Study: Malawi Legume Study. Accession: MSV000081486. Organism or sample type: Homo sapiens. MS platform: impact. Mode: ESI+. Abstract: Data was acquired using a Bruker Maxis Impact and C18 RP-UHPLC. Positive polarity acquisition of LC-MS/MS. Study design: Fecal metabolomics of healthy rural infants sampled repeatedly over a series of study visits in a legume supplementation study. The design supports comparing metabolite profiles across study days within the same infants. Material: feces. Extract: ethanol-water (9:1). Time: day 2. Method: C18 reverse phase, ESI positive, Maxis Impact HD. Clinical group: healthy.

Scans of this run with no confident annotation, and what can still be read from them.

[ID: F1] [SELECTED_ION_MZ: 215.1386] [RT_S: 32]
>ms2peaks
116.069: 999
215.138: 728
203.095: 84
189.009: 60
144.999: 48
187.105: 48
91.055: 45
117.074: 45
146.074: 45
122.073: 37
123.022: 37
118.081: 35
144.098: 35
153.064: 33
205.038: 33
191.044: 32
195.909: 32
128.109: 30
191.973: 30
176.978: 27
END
The ion is C10H19N2O3+. This scan alone may not settle the call.

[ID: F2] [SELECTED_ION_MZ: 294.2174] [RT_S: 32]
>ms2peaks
294.217: 999 [C16H28N3O2+ precursor]
206.117: 937 [C12H16NO2+ (loss of C4H12N2)]
277.193: 279
276.146: 170
223.146: 78
277.147: 70
166.057: 65
168.057: 62
152.058: 54
207.122: 48
182.126: 41
258.128: 41
237.092: 39
149.057: 37
85.072: 36
224.160: 36
292.204: 34
86.095: 32
231.115: 32
84.080: 31
100.077: 31
230.135: 31
186.113: 28
195.981: 28
223.048: 28
85.054: 27
123.082: 27
176.034: 27
201.061: 27
205.138: 27
116.982: 26
148.047: 26
185.091: 26
153.065: 25
225.153: 25
237.018: 25
END
Ion C16H28N3O2+, likely [M+H]+ of C16H27N3O2; structure open. This scan alone may not settle the call. Confidence 0.87.
Ranked candidates for C16H27N3O2 [M+H]+: NCCCCNCCCNC(=O)CCc1ccc(O)cc1 (in silico) (0.14); NCCCNCCCCNC(=O)CCc1ccc(O)cc1 (in silico) (0.04); something else (0.82)

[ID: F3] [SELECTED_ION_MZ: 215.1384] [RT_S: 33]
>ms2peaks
116.069: 999 [C5H10NO2+ (loss of C5H9NO)]
215.139: 604 [C10H19N2O3+ precursor]
197.067: 45
117.067: 40
126.093: 39
142.125: 39
84.083: 33
198.114: 32
145.035: 29
163.024: 29
118.087: 28
196.111: 28
110.071: 27
170.083: 27
190.931: 27
169.070: 26
159.967: 23
194.037: 23
205.044: 22
146.023: 21
208.955: 21
152.962: 20
156.101: 20
185.976: 20
END
Ion C10H19N2O3+, likely [M+H]+ of C10H18N2O3; structure open. This scan alone may not settle the call. Confidence 0.92.

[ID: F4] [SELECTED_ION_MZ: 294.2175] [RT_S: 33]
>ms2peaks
294.219: 999 [C16H28N3O2+ precursor]
206.118: 585 [C12H16NO2+ (loss of C4H12N2)]
277.190: 228 [C16H25N2O2+ (loss of NH3)]
223.146: 131
207.118: 75
276.142: 59
206.075: 45
277.141: 45
107.048: 42
237.089: 39
139.973: 37
147.044: 37 [C9H7O2+ (loss of C7H21N3)]
155.048: 33
182.074: 32
234.128: 29
277.110: 29
136.078: 28
166.051: 28
268.133: 26
177.129: 25
225.051: 25
200.929: 23
258.126: 23
152.056: 22
213.093: 22
252.914: 22
276.108: 22
120.078: 21
233.964: 21
248.947: 21
249.011: 21
287.144: 21
87.054: 20
112.020: 20
167.040: 20
221.101: 20
END
Best ion formula, uncertain: C16H28N3O2+. Confidence 0.53.

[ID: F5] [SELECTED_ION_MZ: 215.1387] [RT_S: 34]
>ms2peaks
116.070: 999 [C5H10NO2+ (loss of C5H9NO)]
215.139: 848 [C10H19N2O3+ precursor]
129.103: 65
117.075: 59
183.052: 40
153.100: 36
127.038: 31
183.104: 31
127.051: 28
170.026: 26
177.978: 25
84.046: 24
83.084: 23
195.092: 23
131.046: 21
158.920: 21
105.936: 20
111.085: 20
166.007: 20
191.046: 19
145.991: 17
END
Best ion formula, uncertain: C10H19N2O3+. Confidence 0.58.
Ranked candidates for C10H18N2O3 [M+H]+: Valylproline, CC(C)C(N)C(=O)N1CCCC1C(=O)O (0.22); something else (0.78)

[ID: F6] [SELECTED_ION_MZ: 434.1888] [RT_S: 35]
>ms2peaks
434.188: 999 [C17H32N5O4S2+ precursor]
201.068: 96
169.097: 75 [C8H13N2O2+]
272.145: 35
127.086: 35 [C6H11N2O+]
392.178: 30 [C15H30N5O3S2+ (loss of C2H2O)]
323.160: 28
416.178: 27 [C17H30N5O3S2+ (loss of H2O)]
306.129: 26 [C12H24N3O2S2+ (loss of C5H8N2O2)]
183.112: 24 [C9H15N2O2+]
374.162: 23
375.155: 20
240.166: 20 [C7H22N5O4+ (loss of C10H10S2)]
159.058: 20 [C6H11N2OS+]
257.194: 18
218.100: 15 [C13H16NS+]
198.154: 14
266.095: 14 [C12H16N3O2S+ (loss of C5H16N2O2S)]
417.190: 14
184.146: 13
291.187: 13
289.168: 12 [C12H25N4O2S+ (loss of C5H7NO2S)]
389.160: 11
150.006: 10
324.163: 10
112.115: 10
363.112: 10 [C13H23N4O4S2+ (loss of C4H9N)]
304.124: 10 [C11H22N5OS2+ (loss of C6H10O3)]
347.149: 9
368.232: 9
168.106: 9
301.187: 8 [C13H25N4O4+ (loss of C4H7NS2)]
205.034: 8
301.166: 8
235.055: 8
165.101: 8 [C9H13N2O+]
END
Best ion formula, uncertain: C17H32N5O4S2+. Confidence 0.53.

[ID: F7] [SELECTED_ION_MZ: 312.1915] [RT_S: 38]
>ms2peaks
213.122: 999 [C10H17N2O3+ (loss of C5H9NO)]
312.188: 395
197.128: 290 [C10H17N2O2+ (loss of C5H9NO2)]
116.071: 172 [C5H10NO2+ (loss of C10H16N2O2)]
149.057: 166
166.083: 137 [C4H12N3O4+ (loss of C11H14)]
310.182: 135
169.137: 118
214.123: 111
177.131: 102
120.081: 81 [C8H10N+ (loss of C7H16N2O4)]
310.141: 74
215.126: 70
123.036: 63
242.036: 63
224.130: 59
121.088: 57
159.075: 54
189.006: 54
238.875: 52
164.084: 50
79.054: 46 [C6H7+]
181.094: 46
234.154: 46
267.098: 46
294.992: 42
152.068: 41
294.135: 41
122.073: 39
164.057: 39
260.989: 39
158.934: 37
99.061: 35
169.033: 35
198.124: 35
83.087: 33
END
Tentatively Val-pro-pro, CC(C)C(N)C(=O)N1CCCC1C(=O)N1CCCC1C(=O)O or a related isomer (C15H25N3O4, [M+H]+). Confidence 0.63.
Ranked candidates for C15H25N3O4 [M+H]+: Val-pro-pro, CC(C)C(N)C(=O)N1CCCC1C(=O)N1CCCC1C(=O)O (0.63); something else (0.37)

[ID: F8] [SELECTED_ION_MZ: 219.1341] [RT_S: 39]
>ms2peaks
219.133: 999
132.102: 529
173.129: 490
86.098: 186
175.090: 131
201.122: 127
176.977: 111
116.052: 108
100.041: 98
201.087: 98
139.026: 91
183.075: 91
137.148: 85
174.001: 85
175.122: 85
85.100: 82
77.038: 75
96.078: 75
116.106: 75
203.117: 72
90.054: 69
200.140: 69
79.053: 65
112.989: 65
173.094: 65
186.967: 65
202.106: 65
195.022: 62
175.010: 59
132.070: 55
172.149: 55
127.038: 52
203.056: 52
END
Tentatively Serylleucine, CC(C)CC(NC(=O)C(N)CO)C(=O)O or a related isomer (C9H18N2O4, [M+H]+).

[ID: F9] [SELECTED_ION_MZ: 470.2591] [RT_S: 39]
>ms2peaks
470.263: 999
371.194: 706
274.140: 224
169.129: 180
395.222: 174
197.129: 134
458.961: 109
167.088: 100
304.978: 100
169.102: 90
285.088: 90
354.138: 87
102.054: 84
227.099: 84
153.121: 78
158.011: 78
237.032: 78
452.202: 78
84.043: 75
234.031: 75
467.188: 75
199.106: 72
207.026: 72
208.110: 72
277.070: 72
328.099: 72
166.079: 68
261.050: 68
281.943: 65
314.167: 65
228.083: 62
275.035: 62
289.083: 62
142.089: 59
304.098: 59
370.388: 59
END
By mass alone: 169.102 C13H13+, 102.054 C4H8NO2+. Formula: undetermined. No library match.

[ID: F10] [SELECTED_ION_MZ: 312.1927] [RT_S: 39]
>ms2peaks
213.122: 999 [C10H17N2O3+ (loss of C5H9NO)]
197.127: 234
149.057: 224 [C7H7N3O+•]
312.190: 161 [C15H26N3O4+ precursor]
214.125: 141
166.089: 97
169.133: 94 [C9H17N2O+ (loss of C6H9NO3)]
223.042: 69
130.084: 65
156.076: 64 [C6H10N3O2+ (loss of C9H16O2)]
115.080: 62
136.078: 60
196.059: 57 [C9H10NO4+ (loss of C6H16N2)]
126.061: 54
113.030: 50
199.945: 47
280.070: 44
214.090: 42
109.100: 40 [C8H13+]
198.000: 40
250.005: 40
269.168: 38
130.047: 37
168.057: 37
105.032: 35
220.099: 35
310.132: 35
98.052: 33
182.997: 33
198.133: 33
245.076: 33
281.249: 33
294.044: 33
288.957: 32
291.114: 32
98.098: 30
END
[M+H]+ of C15H25N3O4; probably Val-pro-pro, CC(C)C(N)C(=O)N1CCCC1C(=O)N1CCCC1C(=O)O or a near isomer. Confidence 0.82.
Ranked candidates for C15H25N3O4 [M+H]+: Val-pro-pro, CC(C)C(N)C(=O)N1CCCC1C(=O)N1CCCC1C(=O)O (0.82); something else (0.18)

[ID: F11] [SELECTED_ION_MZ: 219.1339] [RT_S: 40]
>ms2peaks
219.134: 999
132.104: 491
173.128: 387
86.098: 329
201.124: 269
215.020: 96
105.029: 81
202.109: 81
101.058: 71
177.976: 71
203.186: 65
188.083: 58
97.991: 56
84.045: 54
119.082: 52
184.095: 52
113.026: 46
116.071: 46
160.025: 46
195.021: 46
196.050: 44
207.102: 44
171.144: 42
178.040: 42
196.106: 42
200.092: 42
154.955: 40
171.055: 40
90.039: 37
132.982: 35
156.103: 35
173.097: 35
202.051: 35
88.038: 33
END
The ion is C9H19N2O4+.

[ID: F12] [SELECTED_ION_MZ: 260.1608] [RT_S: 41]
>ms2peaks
242.150: 999 [C11H20N3O3+ (loss of H2O)]
243.135: 901
197.129: 532 [C10H17N2O2+ (loss of CH5NO2)]
84.045: 260
86.096: 195 [C5H12N+ (loss of C6H10N2O4)]
132.101: 177 [C6H14NO2+ (loss of C5H8N2O2)]
101.073: 113
95.085: 104 [C7H11+ (loss of C4H11N3O4)]
142.066: 98 [C10H8N+ (loss of CH14N2O4)]
130.083: 95
229.110: 92
160.070: 89
185.110: 76
84.080: 73 [C5H10N+ (loss of C6H12N2O4)]
172.083: 73
229.023: 73
258.222: 73
186.018: 70
224.123: 70
232.147: 70
254.953: 70
83.058: 64
185.031: 64
196.142: 64
126.047: 58
216.068: 58
130.052: 52
116.070: 49 [C5H10NO2+ (loss of C6H12N2O2)]
END
Ion C11H22N3O4+, likely [M+H]+ of C11H21N3O4; structure open. This scan alone may not settle the call. Confidence 0.76.

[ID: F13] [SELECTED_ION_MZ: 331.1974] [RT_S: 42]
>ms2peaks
149.059: 999 [C9H9O2+ (loss of C5H18N4O3)]
197.127: 591 [C10H17N2O2+ (loss of C4H10N2O3)]
214.158: 473
196.149: 401
313.183: 395
90.055: 300 [C3H8NO2+]
86.095: 268
215.152: 225
225.123: 189 [C11H17N2O3+ (loss of C3H10N2O2)]
314.175: 189
136.062: 170 [C7H8N2O+•]
123.054: 157
140.067: 153
166.087: 147 [C9H12NO2+ (loss of C5H15N3O3)]
331.196: 137 [C14H27N4O5+ precursor]
242.141: 134
313.133: 104
192.031: 101
101.073: 98
88.030: 95
126.055: 91 [C6H8NO2+]
203.136: 91
150.064: 88
297.173: 88
202.072: 85
148.054: 82
314.141: 82
243.133: 78 [C11H19N2O4+ (loss of C3H8N2O)]
174.084: 75
198.124: 75 [C9H16N3O2+ (loss of C5H11NO3)]
212.105: 75
228.063: 75
241.892: 72
242.171: 72
323.011: 72
155.071: 69 [C8H11O3+ (loss of C6H16N4O2)]
END
Best ion formula, uncertain: C14H27N4O5+. Confidence 0.77.
Ranked candidates for C14H26N4O5 [M+H]+: Gln-Ile-Ala, CCC(C)C(NC(=O)C(N)CCC(N)=O)C(=O)NC(C)C(=O)O (0.07); Gln-Leu-Ala, CC(C)CC(NC(=O)C(N)CCC(N)=O)C(=O)NC(C)C(=O)O (0.07); Ile-Gln-Ala, CCC(C)C(N)C(=O)NC(CCC(N)=O)C(=O)NC(C)C(=O)O (0.04); something else (0.82)

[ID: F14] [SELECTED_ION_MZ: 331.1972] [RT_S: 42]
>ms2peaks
149.060: 999 [C9H9O2+ (loss of C5H18N4O3)]
313.188: 392
197.128: 383 [C10H17N2O2+ (loss of C4H10N2O3)]
196.141: 333
214.154: 324 [C10H20N3O2+ (loss of C4H7NO3)]
90.054: 262 [C3H8NO2+]
123.055: 196 [C6H7N2O+]
84.046: 182
198.135: 177
314.179: 172
242.145: 144
86.097: 135
224.137: 132
87.059: 92
226.120: 92
203.136: 90
225.125: 87
323.195: 83
80.049: 80 [C5H6N+]
164.025: 73
187.136: 73
81.068: 71
84.078: 71
214.090: 68
275.082: 68
249.167: 66
266.916: 66
289.954: 66
110.071: 64 [C5H8N3+]
116.109: 64
140.066: 64
210.931: 64
289.038: 64
150.062: 61
311.021: 61
329.115: 61
END
Ion C14H27N4O5+, likely [M+H]+ of C14H26N4O5; structure open. This scan alone may not settle the call. Confidence 0.88.
Ranked candidates for C14H26N4O5 [M+H]+: Gln-Leu-Ala, CC(C)CC(NC(=O)C(N)CCC(N)=O)C(=O)NC(C)C(=O)O (0.14); Gln-Ile-Ala, CCC(C)C(NC(=O)C(N)CCC(N)=O)C(=O)NC(C)C(=O)O (0.05); something else (0.81)

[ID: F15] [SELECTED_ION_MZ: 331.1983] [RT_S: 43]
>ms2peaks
149.059: 999 [C9H9O2+ (loss of C5H18N4O3)]
313.187: 499 [C14H25N4O4+ (loss of H2O)]
331.200: 428 [C14H27N4O5+ precursor]
90.055: 414 [C3H8NO2+]
196.143: 339 [C10H18N3O+ (loss of C4H9NO4)]
197.131: 328
214.154: 310 [C10H20N3O2+ (loss of C4H7NO3)]
123.054: 279 [C6H7N2O+]
242.150: 268 [C11H20N3O3+ (loss of C3H7NO2)]
225.125: 190
314.181: 174
136.063: 165 [C7H8N2O+•]
84.044: 104 [C4H6NO+]
86.096: 88 [C5H12N+]
224.145: 86
315.174: 82
83.060: 74 [C4H7N2+]
198.123: 72 [C9H16N3O2+ (loss of C5H11NO3)]
277.074: 66
126.094: 63
270.108: 61
202.082: 56 [C7H12N3O4+ (loss of C7H15NO)]
298.176: 56
312.936: 55
140.066: 52
297.164: 52
178.058: 50
141.064: 47
187.058: 47
315.123: 47
243.146: 45
313.262: 45
276.072: 44
96.085: 42
110.089: 42
156.077: 42 [C6H10N3O2+ (loss of C8H17NO3)]
END
Ion C14H27N4O5+, likely [M+H]+ of C14H26N4O5; structure open. This scan alone may not settle the call. Confidence 0.88.
Ranked candidates for C14H26N4O5 [M+H]+: Gln-Leu-Ala, CC(C)CC(NC(=O)C(N)CCC(N)=O)C(=O)NC(C)C(=O)O (0.14); Gln-Ile-Ala, CCC(C)C(NC(=O)C(N)CCC(N)=O)C(=O)NC(C)C(=O)O (0.05); something else (0.81)
